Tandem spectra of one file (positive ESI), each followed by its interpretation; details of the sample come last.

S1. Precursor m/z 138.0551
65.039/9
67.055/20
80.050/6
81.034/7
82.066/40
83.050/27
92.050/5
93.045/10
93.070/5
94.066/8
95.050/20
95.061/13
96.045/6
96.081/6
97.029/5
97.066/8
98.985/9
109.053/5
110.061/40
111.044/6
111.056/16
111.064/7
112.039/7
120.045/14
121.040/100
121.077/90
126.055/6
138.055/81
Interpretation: Ion formula probably C7H8NO2+. RT 3 s.

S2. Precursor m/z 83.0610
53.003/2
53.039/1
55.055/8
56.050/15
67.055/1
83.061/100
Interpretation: Ion C4H7N2+, likely [M+H]+ of C4H6N2; structure open. RT 4 s.
Peak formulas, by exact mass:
  56.050 C3H6N+ (HCN lost)
  83.061 C4H7N2+ precursor
Chance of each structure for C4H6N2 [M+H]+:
  0.12 Fomepizole, Cc1cn[nH]c1
  0.06 4-methylimidazole, Cc1cnc[nH]1
  0.05 1-Methylimidazole, Cn1ccnc1
  0.04 2-Methylimidazole, Cc1ncc[nH]1
  0.73 not listed

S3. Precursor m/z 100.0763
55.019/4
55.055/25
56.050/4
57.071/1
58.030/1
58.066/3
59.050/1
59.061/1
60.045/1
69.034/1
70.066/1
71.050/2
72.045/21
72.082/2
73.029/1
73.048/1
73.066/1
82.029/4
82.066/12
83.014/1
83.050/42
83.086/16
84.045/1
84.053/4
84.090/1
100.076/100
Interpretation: Ion C5H10NO+, likely [M+H]+ of C5H9NO; structure open. RT 4 s.
Peak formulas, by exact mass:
  55.019 C3H3O+ (C2H7N lost)
  55.055 C4H7+ (CH3NO lost)
  56.050 C3H6N+ (C2H4O lost)
  58.066 C3H8N+ (C2H2O lost)
  71.050 C4H7O+ (CH3N lost)
  72.045 C3H6NO+ (C2H4 lost)
  72.082 C4H10N+ (CO lost)
  82.066 C5H8N+ (H2O lost)
  83.050 C5H7O+ (NH3 lost)
  100.076 C5H10NO+ precursor

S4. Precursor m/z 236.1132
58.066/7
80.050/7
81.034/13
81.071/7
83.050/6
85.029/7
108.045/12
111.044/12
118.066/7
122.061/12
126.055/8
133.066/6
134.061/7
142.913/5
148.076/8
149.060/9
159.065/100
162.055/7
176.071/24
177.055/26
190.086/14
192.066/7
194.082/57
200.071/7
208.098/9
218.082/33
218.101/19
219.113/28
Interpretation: Tentatively triacetin, CC(=O)OCC(COC(C)=O)OC(C)=O (C9H14O6, [M+NH4]+). RT 5 s.

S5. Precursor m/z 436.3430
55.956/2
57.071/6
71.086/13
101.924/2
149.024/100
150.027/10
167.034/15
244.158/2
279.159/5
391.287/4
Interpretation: Ion C26H46NO4+, likely [M+NH4]+ of C26H42O4; structure open. Class: Benzene and substituted derivatives. RT 5 s.
Peak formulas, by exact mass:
  57.071 C4H9+
  71.086 C5H11+
  149.024 C8H5O3+
  167.034 C8H7O4+
Chance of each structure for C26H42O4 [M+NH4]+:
  0.11 Dinonyl phthalate, CCCCCCCCCOC(=O)c1ccccc1C(=O)OCCCCCCCCC
  0.05 Octyl decyl phthalate, CCCCCCCCCCOC(=O)c1ccccc1C(=O)OCCCCCCCC
  0.04 1-O-heptyl 2-O-undecyl benzene-1,2-dicarboxylate, CCCCCCCCCCCOC(=O)c1ccccc1C(=O)OCCCCCCC
  0.03 bis(2-ethylheptyl) benzene-1,2-dicarboxylate, CCCCCC(CC)COC(=O)c1ccccc1C(=O)OCC(CC)CCCCC
  0.77 not listed

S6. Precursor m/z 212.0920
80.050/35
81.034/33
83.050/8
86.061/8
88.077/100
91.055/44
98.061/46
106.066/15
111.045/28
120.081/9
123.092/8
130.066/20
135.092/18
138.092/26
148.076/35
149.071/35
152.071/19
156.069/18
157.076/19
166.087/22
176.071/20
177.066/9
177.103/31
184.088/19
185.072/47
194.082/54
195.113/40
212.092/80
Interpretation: Mass differences fit H2O to 194.082, CH2O2 + H2O to 148.076, C2H2O3 to 138.092, C5H8O4 to 80.050. By mass alone: 166.087 C9H12NO2+, 157.076 C10H9N2+, 152.071 C8H10NO2+, 148.076 C9H10NO+, 138.092 C8H12NO+, 135.092 C8H11N2+, 120.081 C8H10N+, 111.045 C6H7O2+, 106.066 C7H8N+, 98.061 C5H8NO+, 91.055 C7H7+, 88.077 C4H10NO+, 86.061 C4H8NO+, 83.050 C5H7O+, 81.034 C5H5O+, 80.050 C5H6N+. No formula scored well. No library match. RT 5 s.

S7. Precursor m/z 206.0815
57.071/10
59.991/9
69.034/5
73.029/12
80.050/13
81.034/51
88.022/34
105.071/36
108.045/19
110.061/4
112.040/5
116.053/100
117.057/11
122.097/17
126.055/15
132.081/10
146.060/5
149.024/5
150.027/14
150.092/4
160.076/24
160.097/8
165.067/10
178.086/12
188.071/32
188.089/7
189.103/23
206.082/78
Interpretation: Composition C11H12NO3+; not identified further. RT 6 s.
Peak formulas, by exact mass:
  69.034 C4H5O+
  73.029 C3H5O2+
  80.050 C5H6N+
  81.034 C5H5O+
  105.071 C8H9+
  108.045 C6H6NO+ (C5H6O2 lost)
  110.061 C6H8NO+ (C5H4O2 lost)
  112.040 C5H6NO2+ (C6H6O lost)
  122.097 C8H12N+ (C3O3 lost)
  126.055 C6H8NO2+ (C5H4O lost)
  132.081 C9H10N+ (C2H2O3 lost)
  146.060 C9H8NO+ (C2H4O2 lost)
  149.024 C8H5O3+ (C3H7N lost)
  150.092 C9H12NO+ (C2O2 lost)
  160.076 C10H10NO+ (CH2O2 lost)
  178.086 C10H12NO2+ (CO lost)
  188.071 C11H10NO2+ (H2O lost)
  206.082 C11H12NO3+ precursor

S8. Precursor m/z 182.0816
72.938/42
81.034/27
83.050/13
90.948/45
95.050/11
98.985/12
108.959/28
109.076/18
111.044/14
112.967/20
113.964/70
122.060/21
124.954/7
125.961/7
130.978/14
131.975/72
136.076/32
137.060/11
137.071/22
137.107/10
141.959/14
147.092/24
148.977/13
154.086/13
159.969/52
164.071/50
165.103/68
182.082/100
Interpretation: Ion formula probably C9H12NO3+. Some main peaks are unassigned, so the spectrum may be mixed. RT 6 s.

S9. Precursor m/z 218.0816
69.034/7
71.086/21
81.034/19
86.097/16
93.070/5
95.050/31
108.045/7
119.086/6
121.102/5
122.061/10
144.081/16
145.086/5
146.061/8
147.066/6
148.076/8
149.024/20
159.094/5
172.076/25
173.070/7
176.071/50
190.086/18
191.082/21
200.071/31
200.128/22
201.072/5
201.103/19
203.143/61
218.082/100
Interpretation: Ion formula probably C12H12NO3+. RT 6 s.
Peak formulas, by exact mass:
  69.034 C4H5O+
  81.034 C5H5O+
  93.070 C7H9+
  95.050 C6H7O+
  108.045 C6H6NO+
  119.086 C9H11+ (C3HNO3 lost)
  122.061 C7H8NO+ (C5H4O2 lost)
  144.081 C10H10N+ (C2H2O3 lost)
  146.061 C9H8NO+ (C3H4O2 lost)
  148.076 C9H10NO+ (C3H2O2 lost)
  149.024 C8H5O3+ (C4H7N lost)
  172.076 C11H10NO+ (CH2O2 lost)
  176.071 C10H10NO2+ (C2H2O lost)
  190.086 C11H12NO2+ (CO lost)
  200.071 C12H10NO2+ (H2O lost)
  218.082 C12H12NO3+ precursor

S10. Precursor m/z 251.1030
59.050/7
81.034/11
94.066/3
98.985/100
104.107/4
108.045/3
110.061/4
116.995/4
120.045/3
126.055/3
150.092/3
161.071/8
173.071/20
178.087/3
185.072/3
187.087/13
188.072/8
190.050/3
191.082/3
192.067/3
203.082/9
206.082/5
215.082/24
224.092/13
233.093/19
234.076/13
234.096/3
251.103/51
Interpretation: Ion formula probably C12H15N2O4+. RT 6 s.

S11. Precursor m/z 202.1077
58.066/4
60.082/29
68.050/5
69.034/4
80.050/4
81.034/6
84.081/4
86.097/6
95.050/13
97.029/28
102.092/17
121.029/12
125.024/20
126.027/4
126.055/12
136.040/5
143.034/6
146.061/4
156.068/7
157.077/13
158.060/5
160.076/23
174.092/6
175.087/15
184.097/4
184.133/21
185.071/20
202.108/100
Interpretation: Ion formula probably C9H16NO4+. RT 7 s.
Peak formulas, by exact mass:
  58.066 C3H8N+
  60.082 C3H10N+
  68.050 C4H6N+
  69.034 C4H5O+
  80.050 C5H6N+
  81.034 C5H5O+
  84.081 C5H10N+
  86.097 C5H12N+
  95.050 C6H7O+
  97.029 C5H5O2+
  102.092 C5H12NO+
  121.029 C7H5O2+ (C2H11NO2 lost)
  125.024 C6H5O3+ (C3H11NO lost)
  126.055 C6H8NO2+ (C3H8O2 lost)
  136.040 C7H6NO2+ (C2H10O2 lost)
  143.034 C6H7O4+ (C3H9N lost)
  184.097 C9H14NO3+ (H2O lost)
  202.108 C9H16NO4+ precursor

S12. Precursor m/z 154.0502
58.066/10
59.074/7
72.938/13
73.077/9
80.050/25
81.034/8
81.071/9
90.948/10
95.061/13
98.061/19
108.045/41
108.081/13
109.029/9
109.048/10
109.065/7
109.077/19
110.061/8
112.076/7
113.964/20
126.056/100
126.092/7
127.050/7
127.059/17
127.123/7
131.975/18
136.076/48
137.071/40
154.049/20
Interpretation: Ion C7H8NO3+, likely [M+H]+ of C7H7NO3; structure open. RT 8 s.

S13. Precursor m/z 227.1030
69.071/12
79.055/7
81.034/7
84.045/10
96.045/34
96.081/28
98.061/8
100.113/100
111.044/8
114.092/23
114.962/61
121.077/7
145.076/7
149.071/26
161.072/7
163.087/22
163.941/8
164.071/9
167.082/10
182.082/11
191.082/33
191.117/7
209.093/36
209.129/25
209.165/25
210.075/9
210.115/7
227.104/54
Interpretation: Composition C10H15N2O4+; not identified further. RT 8 s.
Peak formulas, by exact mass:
  69.071 C5H9+
  79.055 C6H7+
  81.034 C5H5O+
  84.045 C4H6NO+
  96.045 C5H6NO+
  96.081 C6H10N+
  98.061 C5H8NO+
  111.044 C6H7O2+
  114.092 C6H12NO+
  121.077 C7H9N2+
  145.076 C9H9N2+ (CH6O4 lost)
  149.071 C8H9N2O+ (C2H6O3 lost)
  161.072 C9H9N2O+ (CH6O3 lost)
  163.087 C9H11N2O+ (CH2O2 + H2O lost)
  164.071 C9H10NO2+ (CH5NO2 lost)
  167.082 C8H11N2O2+ (C2H4O2 lost)
  182.082 C9H12NO3+ (CH3NO lost)
  191.082 C10H11N2O2+ (2 H2O lost)
  209.093 C10H13N2O3+ (H2O lost)
  227.104 C10H15N2O4+ precursor

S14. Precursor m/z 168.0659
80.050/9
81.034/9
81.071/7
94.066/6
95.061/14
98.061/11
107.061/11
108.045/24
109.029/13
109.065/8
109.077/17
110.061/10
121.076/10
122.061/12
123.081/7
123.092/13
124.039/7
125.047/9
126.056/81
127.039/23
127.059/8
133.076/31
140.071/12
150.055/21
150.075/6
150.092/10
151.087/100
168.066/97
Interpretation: Composition C8H10NO3+; not identified further. RT 9 s.
Peak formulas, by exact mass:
  80.050 C5H6N+ (C3H4O3 lost)
  81.034 C5H5O+ (C3H5NO2 lost)
  81.071 C6H9+ (C2HNO3 lost)
  94.066 C6H8N+ (C2H2O3 lost)
  98.061 C5H8NO+ (C3H2O2 lost)
  108.045 C6H6NO+ (C2H4O2 lost)
  109.029 C6H5O2+ (C2H5NO lost)
  109.065 C7H9O+ (CHNO2 lost)
  110.061 C6H8NO+ (C2H2O2 lost)
  122.061 C7H8NO+ (CH2O2 lost)
  124.039 C6H6NO2+ (C2H4O lost)
  126.056 C6H8NO2+ (C2H2O lost)
  127.039 C6H7O3+ (C2H3N lost)
  140.071 C7H10NO2+ (CO lost)
  150.055 C8H8NO2+ (H2O lost)
  168.066 C8H10NO3+ precursor

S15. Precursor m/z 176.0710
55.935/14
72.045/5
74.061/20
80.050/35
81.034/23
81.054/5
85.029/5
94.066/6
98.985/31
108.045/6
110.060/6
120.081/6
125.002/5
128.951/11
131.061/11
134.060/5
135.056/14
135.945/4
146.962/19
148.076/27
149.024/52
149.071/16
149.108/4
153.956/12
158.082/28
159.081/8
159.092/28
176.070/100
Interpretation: Ion formula probably C10H10NO2+. A better scan would help confirm this. RT 10 s.

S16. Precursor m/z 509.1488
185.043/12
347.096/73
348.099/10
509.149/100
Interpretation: Ion C18H30NaO15+, likely [M+Na]+ of C18H30O15; structure open. Class: Organooxygen compounds. RT 22 s.
Peak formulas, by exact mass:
  185.043 C6H10NaO5+
  347.096 C12H20NaO10+
  509.149 C18H30NaO15+ precursor

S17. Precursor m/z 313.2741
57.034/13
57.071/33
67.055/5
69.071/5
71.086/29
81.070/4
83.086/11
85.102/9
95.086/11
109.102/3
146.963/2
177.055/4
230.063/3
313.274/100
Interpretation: Probably MG 16:0, C19H38O4, as [M+H-H2O]+. RT 22 s.
Peak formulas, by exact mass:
  57.034 C3H5O+
  57.071 C4H9+
  67.055 C5H7+
  69.071 C5H9+
  71.086 C5H11+
  81.070 C6H9+
  83.086 C6H11+
  85.102 C6H13+
  95.086 C7H11+
  109.102 C8H13+
  313.274 C19H37O3+ precursor

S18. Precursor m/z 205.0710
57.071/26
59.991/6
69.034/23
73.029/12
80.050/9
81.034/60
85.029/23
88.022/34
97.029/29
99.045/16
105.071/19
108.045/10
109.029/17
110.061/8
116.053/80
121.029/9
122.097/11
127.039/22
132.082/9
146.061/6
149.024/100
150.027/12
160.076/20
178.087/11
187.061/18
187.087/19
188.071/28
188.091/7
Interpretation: Ion C8H13O6+, likely [M+H]+ of C8H12O6; structure open. RT 23 s.

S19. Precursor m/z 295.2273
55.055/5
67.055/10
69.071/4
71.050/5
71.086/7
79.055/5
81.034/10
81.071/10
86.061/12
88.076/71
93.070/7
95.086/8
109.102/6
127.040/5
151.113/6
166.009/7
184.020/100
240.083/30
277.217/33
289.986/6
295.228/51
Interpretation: Ion formula probably C18H31O3+. This spectrum alone may not be enough to confirm it. Some main peaks are unassigned, so the spectrum may be mixed. RT 23 s.

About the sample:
Organism or sample type: Cyrtopodium glutiniferum
Acquired on: Q Exactive Plus
Study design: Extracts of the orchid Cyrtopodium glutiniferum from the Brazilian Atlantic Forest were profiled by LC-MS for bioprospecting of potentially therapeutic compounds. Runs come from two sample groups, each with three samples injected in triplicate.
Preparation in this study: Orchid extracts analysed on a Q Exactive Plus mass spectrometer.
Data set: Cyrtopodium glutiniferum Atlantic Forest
